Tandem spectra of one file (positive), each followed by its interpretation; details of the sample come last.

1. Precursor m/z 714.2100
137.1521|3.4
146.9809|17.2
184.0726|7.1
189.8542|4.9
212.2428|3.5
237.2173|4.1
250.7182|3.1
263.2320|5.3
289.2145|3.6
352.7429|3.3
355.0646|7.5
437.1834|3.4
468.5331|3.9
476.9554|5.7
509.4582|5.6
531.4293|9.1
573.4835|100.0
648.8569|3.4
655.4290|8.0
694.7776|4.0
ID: Reads as siloxane background ion. This scan alone may not settle the call. Confidence 0.89. It comes off at 46.4 min.

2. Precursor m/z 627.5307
91.0539|24.5 = C7H7+
93.0695|11.4 = C7H9+
95.0852|36.0 = C7H11+
97.0644|3.4
97.1008|12.0 = C7H13+
105.0694|19.5 = C8H9+
107.0851|9.0 = C8H11+
109.1007|19.9 = C8H13+
111.1163|5.6 = C8H15+
117.0692|7.9 = C9H9+
119.0849|23.9 = C9H11+
121.1006|10.5 = C9H13+
123.0799|3.0
123.1163|14.6 = C9H15+
129.0690|4.1 = C10H9+
131.0851|9.3 = C10H11+
133.1005|18.3 = C10H13+
135.1162|4.8 = C10H15+
137.1319|5.8 = C10H17+
143.0852|3.3
145.1003|5.6 = C11H13+
147.1160|9.6 = C11H15+
157.1003|6.2 = C12H13+
159.1158|3.0
161.1311|4.3 = C12H17+
171.1156|5.7 = C13H15+
175.1474|5.2 = C13H19+
185.1311|3.5
203.1782|16.4 = C15H23+
267.2670|5.6 = C18H35O+
269.2252|6.8 = C20H29+
287.2349|2.9
339.2890|3.2
341.3031|100.0 = C21H41O3+
395.3142|9.9 = C24H43O4+
627.5300|31.1 = precursor
ID: Best ion formula, uncertain: C41H71O4+. It comes off at 45.9 min.

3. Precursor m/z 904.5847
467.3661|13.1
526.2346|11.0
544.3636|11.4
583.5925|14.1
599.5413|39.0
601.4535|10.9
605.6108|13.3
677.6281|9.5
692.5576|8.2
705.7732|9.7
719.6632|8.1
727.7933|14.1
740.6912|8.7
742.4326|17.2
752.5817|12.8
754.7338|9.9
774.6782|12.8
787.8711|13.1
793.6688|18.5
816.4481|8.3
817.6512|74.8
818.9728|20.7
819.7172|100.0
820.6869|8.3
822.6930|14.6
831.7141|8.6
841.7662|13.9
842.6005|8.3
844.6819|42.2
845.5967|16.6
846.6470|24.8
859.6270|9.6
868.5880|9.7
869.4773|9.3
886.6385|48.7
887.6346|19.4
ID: Best ion formula, uncertain: C47H87NO13P+. Much of the strong signal is not assigned to this ion. It comes off at 46.0 min.

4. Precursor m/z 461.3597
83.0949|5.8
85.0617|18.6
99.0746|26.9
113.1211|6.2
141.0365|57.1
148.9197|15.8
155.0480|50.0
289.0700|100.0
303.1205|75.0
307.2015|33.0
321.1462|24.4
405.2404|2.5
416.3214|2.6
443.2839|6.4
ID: Best ion formula, uncertain: C29H49O4+. This ion alone may not settle the call. Much of the strong signal is not assigned to this ion. It comes off at 45.7 min.

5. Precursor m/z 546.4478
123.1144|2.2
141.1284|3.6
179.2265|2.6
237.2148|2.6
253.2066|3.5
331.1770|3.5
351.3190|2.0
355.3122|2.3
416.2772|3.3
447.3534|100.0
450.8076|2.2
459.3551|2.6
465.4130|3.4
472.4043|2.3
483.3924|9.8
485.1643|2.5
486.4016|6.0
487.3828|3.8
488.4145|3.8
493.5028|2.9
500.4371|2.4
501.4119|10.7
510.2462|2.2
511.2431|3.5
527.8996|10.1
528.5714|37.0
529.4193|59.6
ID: Best ion formula, uncertain: C34H60NO4+. This scan alone may not settle the call. It comes off at 46.2 min.

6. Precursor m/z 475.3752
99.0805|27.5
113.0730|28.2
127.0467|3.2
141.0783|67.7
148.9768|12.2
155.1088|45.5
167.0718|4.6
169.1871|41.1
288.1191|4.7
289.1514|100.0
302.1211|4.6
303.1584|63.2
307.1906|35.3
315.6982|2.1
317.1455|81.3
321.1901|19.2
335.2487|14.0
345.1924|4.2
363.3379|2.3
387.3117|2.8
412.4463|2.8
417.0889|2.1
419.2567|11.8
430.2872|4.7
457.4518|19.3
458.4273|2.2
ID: Best ion formula, uncertain: C30H51O4+. This scan alone may not settle the call. Much of the strong signal is not assigned to this ion. It comes off at 46.5 min.

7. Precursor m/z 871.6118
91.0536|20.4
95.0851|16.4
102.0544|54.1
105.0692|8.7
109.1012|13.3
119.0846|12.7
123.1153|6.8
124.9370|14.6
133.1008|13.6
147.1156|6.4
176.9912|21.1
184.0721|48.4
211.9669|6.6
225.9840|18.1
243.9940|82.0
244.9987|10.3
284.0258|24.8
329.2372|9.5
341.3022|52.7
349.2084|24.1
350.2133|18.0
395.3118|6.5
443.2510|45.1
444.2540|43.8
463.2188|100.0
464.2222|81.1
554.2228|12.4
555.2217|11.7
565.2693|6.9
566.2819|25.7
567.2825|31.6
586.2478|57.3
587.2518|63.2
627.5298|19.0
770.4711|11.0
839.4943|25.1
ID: By mass alone: 147.1156 C11H15+, 133.1008 C10H13+, 119.0846 C9H11+, 109.1012 C8H13+, 105.0692 C8H9+, 102.0544 C4H8NO2+, 95.0851 C7H11+, 91.0536 C7H7+. Often a marker: 91.0536 (benzyl or tropylium); isomers are possible. No formula scored well. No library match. It comes off at 46.7 min.

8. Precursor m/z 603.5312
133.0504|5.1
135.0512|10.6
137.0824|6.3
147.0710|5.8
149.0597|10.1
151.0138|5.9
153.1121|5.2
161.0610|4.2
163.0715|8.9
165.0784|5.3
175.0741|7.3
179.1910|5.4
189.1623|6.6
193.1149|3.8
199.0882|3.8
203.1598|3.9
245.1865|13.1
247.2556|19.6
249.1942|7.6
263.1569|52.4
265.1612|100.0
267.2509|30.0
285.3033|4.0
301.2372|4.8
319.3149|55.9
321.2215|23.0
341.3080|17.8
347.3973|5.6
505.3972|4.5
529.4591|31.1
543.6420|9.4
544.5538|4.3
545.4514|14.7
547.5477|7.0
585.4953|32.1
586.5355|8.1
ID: Ion formula C39H71O4+; adduct and structure open. This scan alone may not settle the call. It comes off at 46.4 min.

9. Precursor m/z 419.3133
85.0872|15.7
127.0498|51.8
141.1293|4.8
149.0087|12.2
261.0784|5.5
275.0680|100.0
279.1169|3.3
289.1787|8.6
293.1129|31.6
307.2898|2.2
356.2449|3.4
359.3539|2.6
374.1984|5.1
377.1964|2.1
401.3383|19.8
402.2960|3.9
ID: Best ion formula, uncertain: C26H43O4+. This scan alone may not settle the call. Much of the strong signal is not assigned to this ion. It comes off at 46.4 min.

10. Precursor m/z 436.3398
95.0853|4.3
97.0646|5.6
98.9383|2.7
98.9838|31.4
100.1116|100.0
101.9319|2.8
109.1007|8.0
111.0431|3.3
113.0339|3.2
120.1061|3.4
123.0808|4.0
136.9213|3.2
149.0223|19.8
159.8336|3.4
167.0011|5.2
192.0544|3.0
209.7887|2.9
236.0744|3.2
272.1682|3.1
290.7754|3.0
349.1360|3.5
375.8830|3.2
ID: By mass alone: 109.1007 C8H13+, 100.1116 C6H14N+, 97.0646 C6H9O+. No formula scored well. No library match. It comes off at 46.1 min.

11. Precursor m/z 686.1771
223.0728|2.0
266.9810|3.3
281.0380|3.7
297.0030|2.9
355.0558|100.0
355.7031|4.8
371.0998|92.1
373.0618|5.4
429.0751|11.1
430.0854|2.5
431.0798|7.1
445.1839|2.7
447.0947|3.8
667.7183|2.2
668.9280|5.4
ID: Reads as siloxane background ion. This scan alone may not settle the call. Confidence 0.93. It comes off at 46.4 min.

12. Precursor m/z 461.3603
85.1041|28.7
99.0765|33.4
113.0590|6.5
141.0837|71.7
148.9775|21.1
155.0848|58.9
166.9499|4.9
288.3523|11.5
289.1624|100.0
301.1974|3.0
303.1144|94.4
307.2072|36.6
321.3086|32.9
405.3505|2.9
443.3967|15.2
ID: By mass alone: 155.0848 C12H11+, 113.0590 C6H9O2+. No formula scored well. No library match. It comes off at 46.7 min.

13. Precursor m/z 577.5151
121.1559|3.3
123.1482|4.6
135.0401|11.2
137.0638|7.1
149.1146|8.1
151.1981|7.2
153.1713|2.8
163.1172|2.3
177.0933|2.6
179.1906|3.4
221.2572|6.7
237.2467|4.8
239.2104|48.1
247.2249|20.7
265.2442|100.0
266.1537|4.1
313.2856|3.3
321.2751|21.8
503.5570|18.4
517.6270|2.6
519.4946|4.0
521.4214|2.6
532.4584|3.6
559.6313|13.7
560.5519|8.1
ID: Ion formula C37H69O4+; adduct and structure open. This scan alone may not settle the call. It comes off at 45.7 min.

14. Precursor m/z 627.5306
91.0538|22.7 = C7H7+
93.0694|12.7 = C7H9+
95.0851|36.5 = C7H11+
97.0644|2.9
97.1006|12.0 = C7H13+
105.0693|16.4 = C8H9+
107.0850|9.3 = C8H11+
109.1006|20.9 = C8H13+
111.1160|5.8 = C8H15+
117.0694|8.5 = C9H9+
119.0848|22.9 = C9H11+
121.1004|9.9 = C9H13+
123.1158|9.6 = C9H15+
129.0687|3.8
131.0847|10.0 = C10H11+
133.1004|19.2 = C10H13+
135.1163|4.5 = C10H15+
137.1318|4.7 = C10H17+
143.0844|2.3
145.1002|6.3 = C11H13+
147.1159|7.7 = C11H15+
149.1316|2.3
157.1001|5.1 = C12H13+
159.1161|2.4
161.1314|3.9
171.1160|5.9 = C13H15+
175.1467|4.3 = C13H19+
185.1309|2.9
201.1624|2.4
203.1782|18.1 = C15H23+
267.2674|3.6
269.2252|5.7 = C20H29+
339.2890|2.5
341.3028|100.0 = C21H41O3+
395.3130|8.5 = C24H43O4+
627.5299|30.1 = precursor
ID: Best ion formula, uncertain: C41H71O4+. It comes off at 47.0 min.

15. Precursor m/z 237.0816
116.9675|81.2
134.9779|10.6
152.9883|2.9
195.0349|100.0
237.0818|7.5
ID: Reads as calcium adduct ion (CaC8H21O3S+). Confidence 0.93. It comes off at 46.3 min.

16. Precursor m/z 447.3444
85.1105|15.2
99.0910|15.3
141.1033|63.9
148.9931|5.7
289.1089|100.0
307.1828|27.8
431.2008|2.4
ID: Best ion formula, uncertain: C28H47O4+. This scan alone may not settle the call. Much of the strong signal is not assigned to this ion. It comes off at 46.7 min.

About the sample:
Source: Mus musculus
MS platform: LTQ Orbitrap Velos
Sample metadata: treatment: mock infection (PBS); material: lung; method: lipidomics LC-MS/MS positive mode, LTQ Orbitrap Velos; time: 2 days
Project: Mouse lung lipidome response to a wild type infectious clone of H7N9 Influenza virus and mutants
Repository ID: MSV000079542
